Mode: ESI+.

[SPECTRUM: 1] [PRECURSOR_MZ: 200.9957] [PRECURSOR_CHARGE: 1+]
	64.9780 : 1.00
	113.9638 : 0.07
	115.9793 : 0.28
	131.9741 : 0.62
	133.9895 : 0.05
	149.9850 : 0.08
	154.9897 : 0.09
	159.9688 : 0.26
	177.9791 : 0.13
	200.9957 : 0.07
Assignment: Likely inorganic or metal-containing ion. (p = 0.80). Retention time: 17.2 min.

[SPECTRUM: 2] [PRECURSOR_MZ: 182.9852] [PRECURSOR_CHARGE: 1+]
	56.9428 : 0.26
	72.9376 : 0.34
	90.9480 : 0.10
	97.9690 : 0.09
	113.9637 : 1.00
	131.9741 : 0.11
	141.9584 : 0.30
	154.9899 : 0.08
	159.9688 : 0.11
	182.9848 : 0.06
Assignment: Likely inorganic or metal-containing ion. (p = 0.80). Retention time: 17.2 min.

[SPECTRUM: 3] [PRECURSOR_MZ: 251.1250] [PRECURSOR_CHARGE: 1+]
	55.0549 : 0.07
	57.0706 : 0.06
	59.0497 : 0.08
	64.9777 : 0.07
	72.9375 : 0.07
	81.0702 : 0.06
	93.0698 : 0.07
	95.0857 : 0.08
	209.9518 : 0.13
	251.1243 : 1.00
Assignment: Tentative composition C12H20NaO4+. The call may need more than this one scan. Retention time: 17.2 min.

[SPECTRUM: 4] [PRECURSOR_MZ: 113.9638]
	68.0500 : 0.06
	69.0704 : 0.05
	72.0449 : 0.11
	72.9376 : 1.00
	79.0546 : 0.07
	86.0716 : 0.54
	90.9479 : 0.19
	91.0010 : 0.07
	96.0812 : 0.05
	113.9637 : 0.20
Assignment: Likely iron adduct ion: FeC2H4NO+. (p = 0.97). Retention time: 17.2 min.

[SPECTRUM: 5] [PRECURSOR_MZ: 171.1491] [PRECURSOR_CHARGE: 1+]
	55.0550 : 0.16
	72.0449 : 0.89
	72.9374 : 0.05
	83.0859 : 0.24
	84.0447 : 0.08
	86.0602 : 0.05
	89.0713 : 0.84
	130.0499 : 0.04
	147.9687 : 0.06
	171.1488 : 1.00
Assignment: Tentatively 3-Cyclohexyl-1,1-dimethylurea, CN(C)C(=O)NC1CCCCC1 (C9H18N2O, [M+H]+). (p = 0.55). Retention time: 17.3 min.
Assigned peaks: 55.0550 = C4H7+; 72.0449 = C3H6NO+ loss of C6H13N; 83.0859 = C6H11+ loss of C3H8N2O; 84.0447 = C4H6NO+ loss of C5H13N; 86.0602 = C4H8NO+ loss of C5H11N; 89.0713 = C3H9N2O+ loss of C6H10; 171.1488 = precursor
Chance of each structure for C9H18N2O [M+H]+: 3-Cyclohexyl-1,1-dimethylurea, CN(C)C(=O)NC1CCCCC1, p=0.55; something else, p=0.45

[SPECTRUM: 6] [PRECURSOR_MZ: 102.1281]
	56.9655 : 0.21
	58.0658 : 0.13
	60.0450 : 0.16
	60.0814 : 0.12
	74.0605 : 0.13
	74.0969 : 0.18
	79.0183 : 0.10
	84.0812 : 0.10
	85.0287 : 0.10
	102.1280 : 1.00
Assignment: Tentative composition C6H16N+. Retention time: 17.3 min.

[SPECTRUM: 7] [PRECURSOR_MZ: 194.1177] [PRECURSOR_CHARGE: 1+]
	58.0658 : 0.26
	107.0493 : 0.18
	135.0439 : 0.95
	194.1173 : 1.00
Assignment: Tentatively (4-carboxyphenyl)methyl-trimethylazanium, C[N+](C)(C)Cc1ccc(C(=O)O)cc1 (C11H16NO2, [M]+). (p = 0.58). Retention time: 17.3 min.
Assigned peaks: 58.0658 = C3H8N+; 107.0493 = C7H7O+ loss of C4H9NO; 135.0439 = C8H7O2+ loss of C3H9N; 194.1173 = precursor
Chance of each structure for C11H16NO2 [M]+: (4-carboxyphenyl)methyl-trimethylazanium, C[N+](C)(C)Cc1ccc(C(=O)O)cc1, p=0.58; (3-carboxyphenyl)methyl-trimethylazanium, C[N+](C)(C)Cc1cccc(C(=O)O)c1, p=0.06; something else, p=0.36

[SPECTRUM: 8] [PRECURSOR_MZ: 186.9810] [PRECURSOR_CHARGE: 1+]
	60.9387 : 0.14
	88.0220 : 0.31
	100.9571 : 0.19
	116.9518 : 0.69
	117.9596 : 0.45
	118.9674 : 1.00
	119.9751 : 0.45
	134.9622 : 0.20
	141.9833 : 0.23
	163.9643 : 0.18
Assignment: Likely inorganic or metal-containing ion. (p = 0.80). Retention time: 17.3 min.

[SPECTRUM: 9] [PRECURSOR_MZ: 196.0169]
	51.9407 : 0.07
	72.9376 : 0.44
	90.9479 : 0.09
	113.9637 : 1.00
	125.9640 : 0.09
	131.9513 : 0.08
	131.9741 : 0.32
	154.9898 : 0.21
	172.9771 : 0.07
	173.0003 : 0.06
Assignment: Likely inorganic or metal-containing ion. (p = 0.80). Retention time: 17.3 min.

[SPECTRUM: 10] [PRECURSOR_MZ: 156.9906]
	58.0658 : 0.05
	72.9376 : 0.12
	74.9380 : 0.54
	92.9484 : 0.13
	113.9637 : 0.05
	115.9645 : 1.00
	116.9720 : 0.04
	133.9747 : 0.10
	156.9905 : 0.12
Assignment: Likely inorganic or metal-containing ion. (p = 0.80). Retention time: 17.3 min.

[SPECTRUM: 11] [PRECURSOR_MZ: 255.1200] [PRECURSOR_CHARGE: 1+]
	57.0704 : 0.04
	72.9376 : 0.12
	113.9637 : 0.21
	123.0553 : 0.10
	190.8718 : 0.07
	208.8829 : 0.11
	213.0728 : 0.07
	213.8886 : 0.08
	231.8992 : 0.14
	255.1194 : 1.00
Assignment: Tentative composition C11H20NaO5+. The call may need more than this one scan. Retention time: 17.3 min.

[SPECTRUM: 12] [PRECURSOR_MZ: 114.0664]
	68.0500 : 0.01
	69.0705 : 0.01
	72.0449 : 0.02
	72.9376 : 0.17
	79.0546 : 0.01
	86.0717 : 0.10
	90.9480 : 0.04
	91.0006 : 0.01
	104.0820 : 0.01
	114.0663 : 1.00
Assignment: Tentative composition C4H8N3O+. Retention time: 17.3 min.

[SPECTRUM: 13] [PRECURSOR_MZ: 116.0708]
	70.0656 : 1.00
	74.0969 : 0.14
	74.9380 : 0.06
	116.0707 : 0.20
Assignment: [M+H]+ of C5H9NO2; probably Proline, O=C(O)C1CCCN1 or a near isomer. Likely class: Carboxylic acids and derivatives. (p = 0.81). Retention time: 17.3 min.
Assigned peaks: 70.0656 = C4H8N+ loss of CH2O2; 116.0707 = precursor
Chance of each structure for C5H9NO2 [M+H]+: Proline, O=C(O)C1CCCN1, p=0.40; 2-(prop-1-enylamino)acetic acid, CC=CNCC(=O)O, p=0.03; something else, p=0.57

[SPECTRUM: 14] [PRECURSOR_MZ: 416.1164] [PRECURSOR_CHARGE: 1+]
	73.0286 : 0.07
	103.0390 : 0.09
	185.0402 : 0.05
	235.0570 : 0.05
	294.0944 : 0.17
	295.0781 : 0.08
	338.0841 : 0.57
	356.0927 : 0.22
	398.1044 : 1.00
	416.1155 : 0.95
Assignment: Likely formula C15H23NO11 ([M+Na]+, ion C15H23NNaO11+). Retention time: 17.3 min.

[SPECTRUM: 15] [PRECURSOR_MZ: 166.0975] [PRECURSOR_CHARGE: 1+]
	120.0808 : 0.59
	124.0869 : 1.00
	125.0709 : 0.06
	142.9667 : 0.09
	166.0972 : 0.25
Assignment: Likely formula C8H11N3O ([M+H]+, ion C8H12N3O+). (p = 0.86). Retention time: 17.3 min.
Assigned peaks: 124.0869 = C6H10N3+ loss of C2H2O; 125.0709 = C6H9N2O+ loss of C2H3N; 166.0972 = precursor

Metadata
Instrument: Q Exactive Plus
Run type: blank
Method: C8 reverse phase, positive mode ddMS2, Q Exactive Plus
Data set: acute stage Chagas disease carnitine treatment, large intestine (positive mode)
